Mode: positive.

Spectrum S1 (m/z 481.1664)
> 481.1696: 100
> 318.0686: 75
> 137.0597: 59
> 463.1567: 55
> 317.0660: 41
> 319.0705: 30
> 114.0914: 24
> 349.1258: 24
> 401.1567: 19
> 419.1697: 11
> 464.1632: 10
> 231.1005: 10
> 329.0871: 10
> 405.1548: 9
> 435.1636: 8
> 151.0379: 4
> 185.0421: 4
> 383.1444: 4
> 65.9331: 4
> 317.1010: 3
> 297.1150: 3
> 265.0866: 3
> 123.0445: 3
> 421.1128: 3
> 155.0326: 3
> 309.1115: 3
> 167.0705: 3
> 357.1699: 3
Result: By mass alone: 114.0914 C6H12NO+. No formula scored well. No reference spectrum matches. RT = 2.3 min

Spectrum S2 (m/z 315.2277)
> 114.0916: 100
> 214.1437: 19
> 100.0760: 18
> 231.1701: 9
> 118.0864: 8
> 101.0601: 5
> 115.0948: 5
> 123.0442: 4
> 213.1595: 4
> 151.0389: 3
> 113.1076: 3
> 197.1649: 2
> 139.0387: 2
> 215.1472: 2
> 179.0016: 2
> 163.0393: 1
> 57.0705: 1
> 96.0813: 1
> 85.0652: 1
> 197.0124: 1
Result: By mass alone: 118.0864 C5H12NO2+, 114.0916 C6H12NO+, 100.0760 C5H10NO+. No formula scored well. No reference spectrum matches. RT = 2.3 min

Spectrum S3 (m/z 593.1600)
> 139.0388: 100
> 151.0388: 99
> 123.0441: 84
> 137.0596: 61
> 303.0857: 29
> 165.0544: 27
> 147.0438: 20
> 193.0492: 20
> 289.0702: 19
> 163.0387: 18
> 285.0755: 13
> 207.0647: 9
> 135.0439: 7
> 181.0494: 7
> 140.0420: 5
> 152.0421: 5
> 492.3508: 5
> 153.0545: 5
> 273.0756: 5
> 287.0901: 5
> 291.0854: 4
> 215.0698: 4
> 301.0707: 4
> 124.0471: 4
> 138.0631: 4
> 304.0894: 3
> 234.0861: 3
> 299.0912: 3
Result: By mass alone: 151.0388 C8H7O3+, 139.0388 C7H7O3+, 123.0441 C7H7O2+. No formula scored well. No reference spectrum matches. RT = 1.9 min

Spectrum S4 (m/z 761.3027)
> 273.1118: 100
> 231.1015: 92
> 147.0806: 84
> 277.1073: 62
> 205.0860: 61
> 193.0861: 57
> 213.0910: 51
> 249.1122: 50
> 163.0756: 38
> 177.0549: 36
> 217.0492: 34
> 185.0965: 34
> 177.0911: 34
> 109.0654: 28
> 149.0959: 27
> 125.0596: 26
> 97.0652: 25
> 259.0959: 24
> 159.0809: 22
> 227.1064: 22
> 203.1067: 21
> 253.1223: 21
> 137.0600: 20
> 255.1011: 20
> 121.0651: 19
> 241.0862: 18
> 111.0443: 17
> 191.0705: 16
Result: By mass alone: 149.0959 C10H13O+, 137.0600 C8H9O2+, 125.0596 C7H9O2+, 121.0651 C8H9O+, 111.0443 C6H7O2+, 109.0654 C7H9O+, 97.0652 C6H9O+. No formula scored well. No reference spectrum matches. RT = 2.0 min

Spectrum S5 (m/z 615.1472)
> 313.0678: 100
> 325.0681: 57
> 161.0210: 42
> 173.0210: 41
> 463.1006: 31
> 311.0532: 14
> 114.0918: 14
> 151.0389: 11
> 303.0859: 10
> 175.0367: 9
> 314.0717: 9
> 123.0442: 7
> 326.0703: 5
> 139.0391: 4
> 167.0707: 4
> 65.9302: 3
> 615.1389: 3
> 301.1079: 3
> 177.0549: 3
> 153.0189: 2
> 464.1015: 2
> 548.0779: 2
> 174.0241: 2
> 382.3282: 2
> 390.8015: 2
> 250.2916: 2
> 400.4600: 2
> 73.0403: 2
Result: By mass alone: 151.0389 C8H7O3+, 123.0442 C7H7O2+, 114.0918 C6H12NO+. No formula scored well. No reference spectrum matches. RT = 2.3 min

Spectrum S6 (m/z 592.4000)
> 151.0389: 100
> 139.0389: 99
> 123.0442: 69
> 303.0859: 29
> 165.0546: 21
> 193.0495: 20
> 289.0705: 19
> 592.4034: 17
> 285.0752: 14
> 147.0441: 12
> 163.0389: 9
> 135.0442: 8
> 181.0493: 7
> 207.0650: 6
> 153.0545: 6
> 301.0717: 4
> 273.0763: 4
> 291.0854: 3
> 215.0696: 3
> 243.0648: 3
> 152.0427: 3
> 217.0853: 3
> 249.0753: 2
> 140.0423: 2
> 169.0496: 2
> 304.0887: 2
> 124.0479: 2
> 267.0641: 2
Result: By mass alone: 153.0545 C8H9O3+, 151.0389 C8H7O3+, 139.0389 C7H7O3+, 123.0442 C7H7O2+. No formula scored well. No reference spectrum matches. RT = 1.9 min

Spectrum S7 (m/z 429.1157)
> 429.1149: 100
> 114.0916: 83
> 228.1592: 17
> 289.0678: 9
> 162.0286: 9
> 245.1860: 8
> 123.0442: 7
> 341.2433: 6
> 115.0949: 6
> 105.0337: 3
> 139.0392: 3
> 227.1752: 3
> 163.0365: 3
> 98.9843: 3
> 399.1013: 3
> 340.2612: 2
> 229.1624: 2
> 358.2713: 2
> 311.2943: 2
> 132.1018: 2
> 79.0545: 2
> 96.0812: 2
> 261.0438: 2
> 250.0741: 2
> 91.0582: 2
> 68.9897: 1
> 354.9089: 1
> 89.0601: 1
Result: By mass alone: 123.0442 C7H7O2+, 114.0916 C6H12NO+. No formula scored well. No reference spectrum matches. RT = 2.4 min

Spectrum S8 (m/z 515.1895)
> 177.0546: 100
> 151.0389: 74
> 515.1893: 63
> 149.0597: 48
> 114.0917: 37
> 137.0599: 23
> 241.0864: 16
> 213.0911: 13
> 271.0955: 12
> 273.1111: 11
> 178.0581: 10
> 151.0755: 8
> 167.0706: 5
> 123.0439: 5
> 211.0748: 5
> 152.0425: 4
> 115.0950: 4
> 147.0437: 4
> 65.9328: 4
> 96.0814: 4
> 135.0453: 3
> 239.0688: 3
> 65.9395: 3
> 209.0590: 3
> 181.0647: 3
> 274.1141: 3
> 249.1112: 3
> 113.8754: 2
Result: By mass alone: 167.0706 C9H11O3+, 151.0389 C8H7O3+, 137.0599 C8H9O2+, 114.0917 C6H12NO+. No formula scored well. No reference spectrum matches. RT = 2.1 min

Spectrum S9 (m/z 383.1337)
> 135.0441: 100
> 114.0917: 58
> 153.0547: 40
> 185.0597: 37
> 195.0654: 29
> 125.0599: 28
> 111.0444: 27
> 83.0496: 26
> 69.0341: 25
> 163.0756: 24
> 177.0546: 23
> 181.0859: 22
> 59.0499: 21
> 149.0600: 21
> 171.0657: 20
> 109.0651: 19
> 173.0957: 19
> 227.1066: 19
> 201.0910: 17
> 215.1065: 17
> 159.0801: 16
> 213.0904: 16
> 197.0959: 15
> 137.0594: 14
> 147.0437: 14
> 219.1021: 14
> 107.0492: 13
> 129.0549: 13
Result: By mass alone: 171.0657 C8H11O4+, 153.0547 C8H9O3+, 129.0549 C6H9O3+, 125.0599 C7H9O2+, 114.0917 C6H12NO+, 111.0444 C6H7O2+, 109.0651 C7H9O+, 107.0492 C7H7O+, 83.0496 C5H7O+, 69.0341 C4H5O+. No formula scored well. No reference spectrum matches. RT = 2.3 min

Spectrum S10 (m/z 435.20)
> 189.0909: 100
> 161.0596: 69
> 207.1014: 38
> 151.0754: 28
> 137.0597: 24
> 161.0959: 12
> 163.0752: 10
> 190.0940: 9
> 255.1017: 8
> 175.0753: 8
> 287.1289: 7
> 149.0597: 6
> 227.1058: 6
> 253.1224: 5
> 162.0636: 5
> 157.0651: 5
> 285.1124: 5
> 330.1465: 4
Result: By mass alone: 161.0959 C11H13O+. No formula scored well. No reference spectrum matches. RT = 1.8 min

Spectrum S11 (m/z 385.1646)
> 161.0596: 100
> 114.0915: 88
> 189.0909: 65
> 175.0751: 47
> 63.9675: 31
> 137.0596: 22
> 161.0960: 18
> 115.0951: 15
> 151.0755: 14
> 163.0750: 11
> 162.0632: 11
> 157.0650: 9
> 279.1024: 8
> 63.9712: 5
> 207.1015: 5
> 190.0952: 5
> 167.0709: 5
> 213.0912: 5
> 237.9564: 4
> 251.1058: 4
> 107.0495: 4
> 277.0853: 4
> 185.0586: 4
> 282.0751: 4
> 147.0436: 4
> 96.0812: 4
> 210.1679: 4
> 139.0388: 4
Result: By mass alone: 161.0960 C11H13O+, 151.0755 C9H11O2+, 114.0915 C6H12NO+. No formula scored well. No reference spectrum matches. RT = 2.2 min

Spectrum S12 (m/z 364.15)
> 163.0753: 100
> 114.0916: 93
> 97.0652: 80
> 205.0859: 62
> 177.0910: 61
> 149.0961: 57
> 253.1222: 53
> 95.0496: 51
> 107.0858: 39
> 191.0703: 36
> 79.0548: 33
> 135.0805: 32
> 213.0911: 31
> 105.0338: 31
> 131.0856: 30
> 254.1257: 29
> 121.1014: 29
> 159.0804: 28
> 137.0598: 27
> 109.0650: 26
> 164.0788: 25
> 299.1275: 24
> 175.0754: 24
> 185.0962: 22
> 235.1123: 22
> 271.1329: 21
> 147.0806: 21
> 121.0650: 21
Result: By mass alone: 149.0961 C10H13O+, 135.0805 C9H11O+, 131.0856 C10H11+, 121.0650 C8H9O+, 114.0916 C6H12NO+, 109.0650 C7H9O+, 107.0858 C8H11+, 97.0652 C6H9O+, 95.0496 C6H7O+, 79.0548 C6H7+. No formula scored well. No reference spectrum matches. RT = 2.1 min

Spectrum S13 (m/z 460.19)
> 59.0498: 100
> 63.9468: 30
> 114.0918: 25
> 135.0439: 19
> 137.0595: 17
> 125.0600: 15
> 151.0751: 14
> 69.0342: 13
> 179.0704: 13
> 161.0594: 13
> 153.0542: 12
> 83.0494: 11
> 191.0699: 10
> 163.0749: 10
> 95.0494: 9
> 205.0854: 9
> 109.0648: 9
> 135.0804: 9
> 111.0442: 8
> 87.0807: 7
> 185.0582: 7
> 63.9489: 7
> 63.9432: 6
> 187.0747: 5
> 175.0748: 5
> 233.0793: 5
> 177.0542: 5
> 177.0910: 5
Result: By mass alone: 135.0804 C9H11O+, 125.0600 C7H9O2+, 114.0918 C6H12NO+, 111.0442 C6H7O2+, 109.0648 C7H9O+, 95.0494 C6H7O+, 87.0807 C5H11O+, 83.0494 C5H7O+. No formula scored well. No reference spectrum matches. RT = 2.0 min

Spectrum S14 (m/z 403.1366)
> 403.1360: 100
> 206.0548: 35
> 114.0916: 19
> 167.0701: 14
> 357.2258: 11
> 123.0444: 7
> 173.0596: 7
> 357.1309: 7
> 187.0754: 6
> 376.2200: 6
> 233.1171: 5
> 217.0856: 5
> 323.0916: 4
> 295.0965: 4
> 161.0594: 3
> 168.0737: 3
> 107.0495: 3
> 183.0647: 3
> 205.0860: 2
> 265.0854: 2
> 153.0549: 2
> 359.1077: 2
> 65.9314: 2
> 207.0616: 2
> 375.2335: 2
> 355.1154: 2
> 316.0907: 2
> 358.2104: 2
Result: By mass alone: 153.0549 C8H9O3+, 123.0444 C7H7O2+, 114.0916 C6H12NO+, 107.0495 C7H7O+. No formula scored well. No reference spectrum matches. RT = 2.1 min

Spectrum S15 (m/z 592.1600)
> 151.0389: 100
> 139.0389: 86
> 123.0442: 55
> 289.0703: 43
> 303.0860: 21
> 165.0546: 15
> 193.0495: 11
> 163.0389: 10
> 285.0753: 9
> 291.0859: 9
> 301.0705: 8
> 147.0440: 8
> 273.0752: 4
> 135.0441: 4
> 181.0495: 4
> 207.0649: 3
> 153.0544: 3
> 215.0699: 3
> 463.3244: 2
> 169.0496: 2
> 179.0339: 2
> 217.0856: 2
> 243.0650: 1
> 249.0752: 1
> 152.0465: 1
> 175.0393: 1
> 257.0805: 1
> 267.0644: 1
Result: By mass alone: 151.0389 C8H7O3+, 139.0389 C7H7O3+, 123.0442 C7H7O2+. No formula scored well. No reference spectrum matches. RT = 2.3 min

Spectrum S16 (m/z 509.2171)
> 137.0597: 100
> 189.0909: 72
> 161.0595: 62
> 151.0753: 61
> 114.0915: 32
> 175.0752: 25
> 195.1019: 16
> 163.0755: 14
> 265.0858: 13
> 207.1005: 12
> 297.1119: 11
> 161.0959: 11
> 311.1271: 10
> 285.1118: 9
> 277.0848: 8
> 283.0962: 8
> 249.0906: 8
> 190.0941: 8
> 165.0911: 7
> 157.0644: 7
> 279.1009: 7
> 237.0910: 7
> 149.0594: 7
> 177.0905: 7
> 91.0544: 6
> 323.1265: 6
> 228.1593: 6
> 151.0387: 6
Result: By mass alone: 161.0959 C11H13O+, 151.0387 C8H7O3+, 114.0915 C6H12NO+, 91.0544 C7H7+. No formula scored well. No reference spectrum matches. RT = 2.2 min

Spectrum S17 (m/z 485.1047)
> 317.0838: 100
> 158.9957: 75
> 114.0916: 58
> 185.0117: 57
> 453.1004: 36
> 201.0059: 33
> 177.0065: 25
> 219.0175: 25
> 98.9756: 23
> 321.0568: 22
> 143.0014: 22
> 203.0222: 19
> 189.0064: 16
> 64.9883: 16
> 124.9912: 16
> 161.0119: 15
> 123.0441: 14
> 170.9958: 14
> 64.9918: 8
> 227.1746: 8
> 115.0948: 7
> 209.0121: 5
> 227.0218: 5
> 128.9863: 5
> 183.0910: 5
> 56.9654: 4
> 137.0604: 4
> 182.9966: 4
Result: By mass alone: 123.0441 C7H7O2+, 114.0916 C6H12NO+. No formula scored well. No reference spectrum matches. RT = 1.7 min

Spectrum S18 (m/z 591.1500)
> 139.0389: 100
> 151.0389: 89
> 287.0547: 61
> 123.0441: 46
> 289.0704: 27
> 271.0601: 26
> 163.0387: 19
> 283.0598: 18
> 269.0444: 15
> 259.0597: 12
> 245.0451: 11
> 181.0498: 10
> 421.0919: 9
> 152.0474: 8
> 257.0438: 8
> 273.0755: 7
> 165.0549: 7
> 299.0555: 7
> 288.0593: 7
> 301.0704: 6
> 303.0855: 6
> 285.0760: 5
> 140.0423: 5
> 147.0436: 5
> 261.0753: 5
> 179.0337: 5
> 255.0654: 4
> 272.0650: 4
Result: By mass alone: 151.0389 C8H7O3+, 139.0389 C7H7O3+, 123.0441 C7H7O2+. No formula scored well. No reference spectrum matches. RT = 1.9 min

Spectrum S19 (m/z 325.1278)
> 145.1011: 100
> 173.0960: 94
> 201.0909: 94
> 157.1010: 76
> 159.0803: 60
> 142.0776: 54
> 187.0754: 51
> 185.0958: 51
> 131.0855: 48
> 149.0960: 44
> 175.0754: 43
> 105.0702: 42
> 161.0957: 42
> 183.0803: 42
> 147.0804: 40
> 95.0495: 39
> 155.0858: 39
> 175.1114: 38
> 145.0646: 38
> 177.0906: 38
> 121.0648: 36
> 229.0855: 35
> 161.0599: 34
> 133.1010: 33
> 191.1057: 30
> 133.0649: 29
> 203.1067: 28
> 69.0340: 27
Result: By mass alone: 173.0960 C12H13O+, 159.0803 C11H11O+, 157.1010 C12H13+, 155.0858 C12H11+, 149.0960 C10H13O+, 147.0804 C10H11O+, 145.1011 C11H13+, 145.0646 C10H9O+, 133.1010 C10H13+, 131.0855 C10H11+, 121.0648 C8H9O+, 105.0702 C8H9+, 95.0495 C6H7O+, 69.0340 C4H5O+. No formula scored well. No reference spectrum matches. RT = 2.4 min

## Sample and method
Species: Euphorbiaceae
Instrument: Q-Exactive Plus
Preparation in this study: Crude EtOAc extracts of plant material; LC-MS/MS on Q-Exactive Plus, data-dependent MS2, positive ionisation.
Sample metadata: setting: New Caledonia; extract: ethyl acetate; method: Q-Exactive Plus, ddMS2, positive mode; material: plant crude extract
Dataset: New Caledonian Euphorbiaceae part2
Accession: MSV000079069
